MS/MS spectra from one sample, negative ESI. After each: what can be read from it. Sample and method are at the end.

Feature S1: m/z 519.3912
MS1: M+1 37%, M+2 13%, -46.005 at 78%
ABUNDANT, >20% | 112.983, 473.385 [C27H53O6- (loss of CH2O2)], 474.389
ID: The ion is C28H55O8-. This scan alone may not settle the call. Observed at 9.1 min.

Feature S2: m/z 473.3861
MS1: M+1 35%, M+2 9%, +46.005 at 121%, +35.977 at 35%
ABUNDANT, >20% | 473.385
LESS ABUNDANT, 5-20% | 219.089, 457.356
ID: Tentative composition C27H53O6-. This ion alone may not settle the call. Observed at 9.2 min.

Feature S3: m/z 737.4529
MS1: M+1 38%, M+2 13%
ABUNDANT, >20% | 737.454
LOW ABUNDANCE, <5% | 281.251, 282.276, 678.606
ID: Tentative composition C37H69O12S-. This scan alone may not settle the call. Observed at 9.2 min.

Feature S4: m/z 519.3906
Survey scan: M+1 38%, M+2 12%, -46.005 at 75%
ABUNDANT, >20% | 473.387 [C27H53O6- (loss of CH2O2)], 474.391
ID: Tentative composition C28H55O8-. Observed at 9.2 min.

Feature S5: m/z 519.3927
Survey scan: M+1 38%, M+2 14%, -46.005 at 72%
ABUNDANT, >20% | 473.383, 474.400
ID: Tentative composition C28H55O8-. Observed at 9.2 min.

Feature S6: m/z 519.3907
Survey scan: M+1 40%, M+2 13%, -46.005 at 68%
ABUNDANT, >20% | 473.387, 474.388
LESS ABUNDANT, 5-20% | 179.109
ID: The ion is C28H55O8-. Observed at 9.3 min.

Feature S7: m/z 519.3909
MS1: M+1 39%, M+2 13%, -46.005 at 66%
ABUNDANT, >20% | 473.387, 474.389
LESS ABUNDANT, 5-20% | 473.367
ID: Tentative composition C28H55O8-. This scan alone may not settle the call. Observed at 9.3 min.

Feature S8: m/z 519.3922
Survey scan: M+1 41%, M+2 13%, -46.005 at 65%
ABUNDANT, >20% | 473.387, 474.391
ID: The ion is C28H55O8-. This scan alone may not settle the call. Observed at 9.3 min.

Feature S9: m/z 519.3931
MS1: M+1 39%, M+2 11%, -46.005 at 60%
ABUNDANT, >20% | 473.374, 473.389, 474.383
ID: The ion is C28H55O8-. This scan alone may not settle the call. Much of the strong signal is not assigned to this ion. Observed at 9.4 min.

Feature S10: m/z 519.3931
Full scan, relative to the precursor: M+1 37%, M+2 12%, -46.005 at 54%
ABUNDANT, >20% | 473.384 [C27H53O6- (loss of CH2O2)], 474.390
LESS ABUNDANT, 5-20% | 472.856
ID: The ion is C28H55O8-. This scan alone may not settle the call. Observed at 9.4 min.

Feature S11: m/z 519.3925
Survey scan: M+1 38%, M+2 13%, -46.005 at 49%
ABUNDANT, >20% | 473.386 [C27H53O6- (loss of CH2O2)], 474.395
LESS ABUNDANT, 5-20% | 126.905
ID: Tentative composition C28H55O8-. Observed at 9.4 min.

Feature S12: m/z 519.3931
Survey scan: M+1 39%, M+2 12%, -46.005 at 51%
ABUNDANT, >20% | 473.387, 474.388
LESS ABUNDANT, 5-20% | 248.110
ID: The ion is C28H55O8-. This scan alone may not settle the call. Observed at 9.5 min.

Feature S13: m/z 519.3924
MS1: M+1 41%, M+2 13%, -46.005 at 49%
ABUNDANT, >20% | 473.384 [C27H53O6- (loss of CH2O2)], 474.389
LESS ABUNDANT, 5-20% | 475.385
ID: The ion is C28H55O8-. This scan alone may not settle the call. Observed at 9.5 min.

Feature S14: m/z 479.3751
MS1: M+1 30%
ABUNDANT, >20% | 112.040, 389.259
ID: Tentative composition C29H51O5-. This ion alone may not settle the call. Much of the strong signal is not assigned to this ion. Observed at 9.5 min.

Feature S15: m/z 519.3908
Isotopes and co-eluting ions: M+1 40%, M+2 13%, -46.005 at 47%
ABUNDANT, >20% | 473.387 [C27H53O6- (loss of CH2O2)], 474.389
LESS ABUNDANT, 5-20% | 290.540
ID: Tentative composition C28H55O8-. Observed at 9.5 min.

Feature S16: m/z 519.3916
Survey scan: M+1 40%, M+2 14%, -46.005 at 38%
ABUNDANT, >20% | 473.386 [C27H53O6- (loss of CH2O2)], 474.390
LESS ABUNDANT, 5-20% | 457.356
ID: Tentative composition C28H55O8-. Observed at 9.6 min.

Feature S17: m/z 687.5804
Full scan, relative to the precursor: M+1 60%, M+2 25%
ABUNDANT, >20% | 312.292, 641.573 [C39H77O6- (loss of CH2O2)], 642.578
ID: Tentative composition C40H79O8-. This scan alone may not settle the call. Observed at 9.6 min.

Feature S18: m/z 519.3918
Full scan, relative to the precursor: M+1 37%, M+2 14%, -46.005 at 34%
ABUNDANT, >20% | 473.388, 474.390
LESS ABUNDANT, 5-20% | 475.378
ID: The ion is C28H55O8-. This scan alone may not settle the call. Observed at 9.6 min.

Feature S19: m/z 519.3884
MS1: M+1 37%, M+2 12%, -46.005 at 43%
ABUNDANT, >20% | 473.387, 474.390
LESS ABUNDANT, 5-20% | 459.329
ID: The ion is C28H55O8-. This scan alone may not settle the call. Observed at 9.7 min.

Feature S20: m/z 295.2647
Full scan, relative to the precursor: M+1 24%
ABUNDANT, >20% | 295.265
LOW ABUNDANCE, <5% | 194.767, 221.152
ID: Tentative composition C19H35O2-. This scan alone may not settle the call. Observed at 9.7 min.

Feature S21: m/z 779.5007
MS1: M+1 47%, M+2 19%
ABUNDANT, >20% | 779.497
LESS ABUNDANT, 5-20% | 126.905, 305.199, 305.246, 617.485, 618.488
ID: Tentative composition C40H75O12S-. This scan alone may not settle the call. Observed at 9.8 min.

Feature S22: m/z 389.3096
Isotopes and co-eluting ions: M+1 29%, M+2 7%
ABUNDANT, >20% | 295.264 [C19H35O2- (loss of C3H10OS)], 329.290
ID: Tentative composition C22H45O3S-. This ion alone may not settle the call. Observed at 9.8 min.

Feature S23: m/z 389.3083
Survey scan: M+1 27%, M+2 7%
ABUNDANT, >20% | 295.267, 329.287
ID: The ion is C25H41O3-. This scan alone may not settle the call. Observed at 9.8 min.

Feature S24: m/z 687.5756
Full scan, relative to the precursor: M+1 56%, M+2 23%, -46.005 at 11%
ABUNDANT, >20% | 304.239, 641.572 [C39H77O6- (loss of CH2O2)], 642.581
ID: Tentative composition C40H79O8-. This scan alone may not settle the call. Observed at 9.8 min.

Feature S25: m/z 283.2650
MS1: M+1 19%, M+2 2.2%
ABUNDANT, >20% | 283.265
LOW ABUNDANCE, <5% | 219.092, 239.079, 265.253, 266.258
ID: C18H35O2-; most likely C18H36O2 as [M-H]-. No structure assigned. Observed at 10.0 min.

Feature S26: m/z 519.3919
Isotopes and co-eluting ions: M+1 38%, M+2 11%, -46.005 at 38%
ABUNDANT, >20% | 473.387 [C27H53O6- (loss of CH2O2)], 474.388
LESS ABUNDANT, 5-20% | 475.384
ID: Tentative composition C28H55O8-. Observed at 10.0 min.

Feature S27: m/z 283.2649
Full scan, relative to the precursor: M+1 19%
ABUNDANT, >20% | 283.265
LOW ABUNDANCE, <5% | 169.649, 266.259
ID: The ion is C18H35O2-. This scan alone may not settle the call. Observed at 10.0 min.

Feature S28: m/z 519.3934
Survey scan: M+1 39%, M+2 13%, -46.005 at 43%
ABUNDANT, >20% | 473.385 [C27H53O6- (loss of CH2O2)], 474.388
ID: Tentative composition C28H55O8-. Observed at 10.0 min.

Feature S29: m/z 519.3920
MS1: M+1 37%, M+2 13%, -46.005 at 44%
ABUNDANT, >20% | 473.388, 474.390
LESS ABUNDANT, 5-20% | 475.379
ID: The ion is C28H55O8-. This scan alone may not settle the call. Observed at 10.1 min.

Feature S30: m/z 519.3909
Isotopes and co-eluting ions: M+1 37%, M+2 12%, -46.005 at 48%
ABUNDANT, >20% | 473.386 [C27H53O6- (loss of CH2O2)], 474.387
LESS ABUNDANT, 5-20% | 475.390
ID: Tentative composition C28H55O8-. Observed at 10.1 min.

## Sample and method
Sample origin: Asparagopsis taxiformis
Acquired on: Bruker timsTOF
Preparation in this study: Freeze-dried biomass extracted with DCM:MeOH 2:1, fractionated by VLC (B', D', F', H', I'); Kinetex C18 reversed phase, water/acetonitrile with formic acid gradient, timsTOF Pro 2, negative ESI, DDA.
Sample metadata: time: Spring; material: gametophyte thalli; sampling year: 2023; extract: crude extract; temp: 22
Dataset: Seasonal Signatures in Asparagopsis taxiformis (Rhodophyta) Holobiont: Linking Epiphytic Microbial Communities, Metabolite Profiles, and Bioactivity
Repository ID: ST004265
